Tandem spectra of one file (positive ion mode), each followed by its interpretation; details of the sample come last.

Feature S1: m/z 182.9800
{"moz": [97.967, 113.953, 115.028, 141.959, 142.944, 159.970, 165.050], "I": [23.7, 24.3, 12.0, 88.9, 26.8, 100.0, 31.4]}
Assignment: Likely inorganic or metal-containing ion. This scan alone may not settle the call. Observed at 1.8 min.

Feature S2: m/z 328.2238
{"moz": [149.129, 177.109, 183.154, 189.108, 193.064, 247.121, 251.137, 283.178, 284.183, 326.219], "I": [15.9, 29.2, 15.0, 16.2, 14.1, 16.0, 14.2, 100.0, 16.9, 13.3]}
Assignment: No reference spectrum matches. Tentative formulas, best first: C16H30N3O4+ (score 0.15, explains 57%). Observed at 1.9 min.

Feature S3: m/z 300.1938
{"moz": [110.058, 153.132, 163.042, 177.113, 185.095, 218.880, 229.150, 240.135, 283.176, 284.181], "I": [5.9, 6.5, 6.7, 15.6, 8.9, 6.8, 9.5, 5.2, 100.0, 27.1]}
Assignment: Best ion formula, uncertain: C19H26NO2+. Some main peaks are unassigned, so the spectrum may be mixed. Observed at 1.9 min.

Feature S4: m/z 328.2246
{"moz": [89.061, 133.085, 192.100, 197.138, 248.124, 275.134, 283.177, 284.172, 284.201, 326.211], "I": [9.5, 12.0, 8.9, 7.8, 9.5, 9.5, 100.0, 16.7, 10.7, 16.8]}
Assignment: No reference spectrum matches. No confident formula. Small ions: 89.061 C4H9O2+. Observed at 1.9 min.

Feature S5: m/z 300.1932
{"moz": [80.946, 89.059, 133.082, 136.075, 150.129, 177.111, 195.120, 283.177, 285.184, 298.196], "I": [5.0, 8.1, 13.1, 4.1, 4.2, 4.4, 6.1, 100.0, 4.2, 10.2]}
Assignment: Best ion formula, uncertain: C19H26NO2+. Some main peaks are unassigned, so the spectrum may be mixed. Observed at 1.9 min.

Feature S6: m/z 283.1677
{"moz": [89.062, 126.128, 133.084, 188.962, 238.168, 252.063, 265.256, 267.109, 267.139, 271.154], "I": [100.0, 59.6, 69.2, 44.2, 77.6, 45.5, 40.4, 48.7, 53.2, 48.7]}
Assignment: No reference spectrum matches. No confident formula. Small ions: 126.128 C8H16N+. Observed at 1.9 min.

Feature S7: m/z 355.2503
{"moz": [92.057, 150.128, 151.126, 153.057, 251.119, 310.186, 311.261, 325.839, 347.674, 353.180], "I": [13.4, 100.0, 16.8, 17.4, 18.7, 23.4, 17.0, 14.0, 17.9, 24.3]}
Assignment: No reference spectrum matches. Tentative formulas, best first: C19H36N2O2P+ (score 0.13, explains 53%). Neutral losses: CO2 to 311.261. Observed at 2.0 min.

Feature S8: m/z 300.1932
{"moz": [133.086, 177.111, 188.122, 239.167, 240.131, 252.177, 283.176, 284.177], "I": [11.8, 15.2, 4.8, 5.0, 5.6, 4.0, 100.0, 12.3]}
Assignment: Best ion formula, uncertain: C19H26NO2+. This scan alone may not settle the call. Some main peaks are unassigned, so the spectrum may be mixed. Observed at 2.0 min.

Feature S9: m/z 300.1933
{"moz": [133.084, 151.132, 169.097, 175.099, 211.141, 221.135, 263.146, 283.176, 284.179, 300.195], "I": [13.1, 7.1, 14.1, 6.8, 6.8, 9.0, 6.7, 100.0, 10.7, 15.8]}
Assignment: Best ion formula, uncertain: C19H26NO2+. Some main peaks are unassigned, so the spectrum may be mixed. Observed at 2.0 min.

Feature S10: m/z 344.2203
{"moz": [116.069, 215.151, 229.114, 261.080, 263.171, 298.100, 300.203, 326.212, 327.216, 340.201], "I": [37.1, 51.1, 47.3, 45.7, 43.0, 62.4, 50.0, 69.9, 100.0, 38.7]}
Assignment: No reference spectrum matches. No confident formula. Neutral losses: H2O to 326.212. Small ions: 116.069 C5H10NO2+. Observed at 2.0 min.

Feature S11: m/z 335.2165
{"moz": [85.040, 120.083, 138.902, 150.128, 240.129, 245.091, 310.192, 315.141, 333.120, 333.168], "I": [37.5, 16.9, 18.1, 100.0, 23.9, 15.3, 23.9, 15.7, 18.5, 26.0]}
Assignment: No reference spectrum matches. Tentative formulas, best first: C15H31N2O6+ (score 0.09, explains 47%). Small ions: 150.128 C10H16N+, 85.040 C3H5N2O+. Observed at 2.0 min.

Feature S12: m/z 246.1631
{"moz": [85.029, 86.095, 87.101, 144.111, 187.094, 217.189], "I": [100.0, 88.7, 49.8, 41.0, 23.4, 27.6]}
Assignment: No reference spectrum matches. No confident formula. Small ions: 86.095 C5H12N+. Observed at 2.0 min.

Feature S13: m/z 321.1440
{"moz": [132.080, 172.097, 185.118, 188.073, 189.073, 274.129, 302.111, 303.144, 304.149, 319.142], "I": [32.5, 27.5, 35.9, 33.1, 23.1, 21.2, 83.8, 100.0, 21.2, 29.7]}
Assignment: Best ion formula, uncertain: C19H22NaO3+. Another ion of the same compound would help confirm this. Some main peaks are unassigned, so the spectrum may be mixed. Observed at 2.1 min.

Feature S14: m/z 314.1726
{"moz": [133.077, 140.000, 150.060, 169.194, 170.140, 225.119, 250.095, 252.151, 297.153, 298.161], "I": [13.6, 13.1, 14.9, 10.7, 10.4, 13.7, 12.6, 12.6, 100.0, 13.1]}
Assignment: Best ion formula, uncertain: C19H24NO3+. This scan alone may not settle the call. Some main peaks are unassigned, so the spectrum may be mixed. Observed at 2.1 min.

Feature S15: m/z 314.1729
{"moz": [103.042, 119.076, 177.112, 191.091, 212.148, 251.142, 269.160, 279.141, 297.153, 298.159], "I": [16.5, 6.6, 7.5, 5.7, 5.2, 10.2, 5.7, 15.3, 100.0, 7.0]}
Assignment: Composition C19H24NO3+; not identified further. This scan alone may not settle the call. Some main peaks are unassigned, so the spectrum may be mixed. Observed at 2.2 min.

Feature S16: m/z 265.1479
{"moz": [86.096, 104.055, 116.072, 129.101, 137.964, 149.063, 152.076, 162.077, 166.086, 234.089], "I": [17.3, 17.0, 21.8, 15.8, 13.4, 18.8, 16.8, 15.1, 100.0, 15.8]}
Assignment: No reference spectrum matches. No confident formula. Small ions: 86.096 C5H12N+. Observed at 2.2 min.

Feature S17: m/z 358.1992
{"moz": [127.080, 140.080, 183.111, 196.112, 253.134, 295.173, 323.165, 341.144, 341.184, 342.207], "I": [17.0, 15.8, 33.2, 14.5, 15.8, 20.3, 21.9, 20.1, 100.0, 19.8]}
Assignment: Best ion formula, uncertain: C21H28NO4+. This scan alone may not settle the call. Some main peaks are unassigned, so the spectrum may be mixed. Observed at 2.2 min.

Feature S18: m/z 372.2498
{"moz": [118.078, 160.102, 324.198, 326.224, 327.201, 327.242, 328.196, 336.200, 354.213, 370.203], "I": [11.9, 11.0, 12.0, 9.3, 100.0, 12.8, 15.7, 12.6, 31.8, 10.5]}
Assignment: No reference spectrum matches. No confident formula. Observed at 2.2 min.

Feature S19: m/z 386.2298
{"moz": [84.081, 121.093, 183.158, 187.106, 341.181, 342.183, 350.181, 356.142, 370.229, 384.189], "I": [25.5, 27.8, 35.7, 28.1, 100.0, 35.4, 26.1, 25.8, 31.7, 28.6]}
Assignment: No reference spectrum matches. No confident formula. Small ions: 84.081 C5H10N+. Observed at 2.2 min.

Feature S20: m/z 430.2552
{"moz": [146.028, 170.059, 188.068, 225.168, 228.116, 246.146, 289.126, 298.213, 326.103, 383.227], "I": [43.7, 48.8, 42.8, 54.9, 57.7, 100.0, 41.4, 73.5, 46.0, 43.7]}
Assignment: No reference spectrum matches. No confident formula. Neutral losses: C5H8O4 to 298.213. Observed at 2.2 min.

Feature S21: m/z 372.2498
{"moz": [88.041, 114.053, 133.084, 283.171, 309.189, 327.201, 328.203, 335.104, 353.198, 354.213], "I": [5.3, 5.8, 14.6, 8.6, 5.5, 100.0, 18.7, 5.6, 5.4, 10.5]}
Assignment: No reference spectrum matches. Tentative formulas, best first: C18H34N3O5+ (score 0.09, explains 64%). Small ions: 88.041 C3H6NO2+. Observed at 2.3 min.

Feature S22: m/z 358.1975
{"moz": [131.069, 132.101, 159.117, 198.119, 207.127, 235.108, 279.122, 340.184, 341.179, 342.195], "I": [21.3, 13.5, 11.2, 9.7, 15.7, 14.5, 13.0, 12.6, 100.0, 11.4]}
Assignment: Best ion formula, uncertain: C21H28NO4+. This scan alone may not settle the call. Observed at 2.3 min.

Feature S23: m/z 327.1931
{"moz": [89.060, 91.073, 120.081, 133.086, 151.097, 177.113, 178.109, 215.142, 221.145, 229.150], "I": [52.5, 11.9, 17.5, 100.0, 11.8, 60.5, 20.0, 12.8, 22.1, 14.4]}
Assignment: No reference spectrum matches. No confident formula. Small ions: 91.073 C4H11O2+, 89.060 C4H9O2+. Observed at 2.3 min.

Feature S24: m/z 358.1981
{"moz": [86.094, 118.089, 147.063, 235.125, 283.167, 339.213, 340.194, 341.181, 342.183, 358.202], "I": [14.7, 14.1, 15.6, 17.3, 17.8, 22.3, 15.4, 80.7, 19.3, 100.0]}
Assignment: Best ion formula, uncertain: C21H28NO4+. This scan alone may not settle the call. Observed at 2.3 min.

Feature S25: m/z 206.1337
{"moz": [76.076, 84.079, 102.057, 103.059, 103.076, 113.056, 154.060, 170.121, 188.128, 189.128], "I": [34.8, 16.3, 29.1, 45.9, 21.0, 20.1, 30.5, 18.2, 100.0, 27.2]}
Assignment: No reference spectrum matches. No confident formula. Small ions: 76.076 C3H10NO+. Observed at 2.3 min.

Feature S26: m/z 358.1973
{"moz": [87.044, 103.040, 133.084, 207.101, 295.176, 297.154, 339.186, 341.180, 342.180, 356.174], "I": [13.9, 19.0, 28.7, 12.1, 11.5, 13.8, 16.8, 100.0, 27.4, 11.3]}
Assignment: Best ion formula, uncertain: C21H28NO4+. This scan alone may not settle the call. Observed at 2.3 min.

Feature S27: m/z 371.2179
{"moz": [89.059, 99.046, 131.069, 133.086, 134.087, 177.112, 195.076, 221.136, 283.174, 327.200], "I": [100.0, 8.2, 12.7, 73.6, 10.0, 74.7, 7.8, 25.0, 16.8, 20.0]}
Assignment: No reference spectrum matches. No confident formula. Small ions: 99.046 C5H7O2+, 89.059 C4H9O2+. Observed at 2.5 min.

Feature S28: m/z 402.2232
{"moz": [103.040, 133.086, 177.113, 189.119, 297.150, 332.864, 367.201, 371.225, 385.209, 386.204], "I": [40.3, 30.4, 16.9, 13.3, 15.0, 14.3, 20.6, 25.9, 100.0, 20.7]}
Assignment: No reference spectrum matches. No confident formula. Observed at 2.5 min.

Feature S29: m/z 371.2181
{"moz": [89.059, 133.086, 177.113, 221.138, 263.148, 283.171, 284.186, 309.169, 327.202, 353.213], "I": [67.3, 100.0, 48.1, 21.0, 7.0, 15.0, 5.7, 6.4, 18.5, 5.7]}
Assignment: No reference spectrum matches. Tentative formulas, best first: C18H31N2O6+ (score 0.23, explains 82%). Small ions: 89.059 C4H9O2+. Observed at 2.5 min.

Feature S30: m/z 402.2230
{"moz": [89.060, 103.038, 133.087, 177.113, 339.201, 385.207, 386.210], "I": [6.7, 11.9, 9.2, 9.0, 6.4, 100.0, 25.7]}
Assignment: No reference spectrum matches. No confident formula. Small ions: 103.038 C4H7O3+, 89.060 C4H9O2+. Observed at 2.5 min.

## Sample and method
Organism: Homo sapiens
Instrument: maXis
Preparation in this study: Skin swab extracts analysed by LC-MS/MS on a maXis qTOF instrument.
Material: skin swab extract
Data set: skin swabs
Tags: skin swabs, lesions
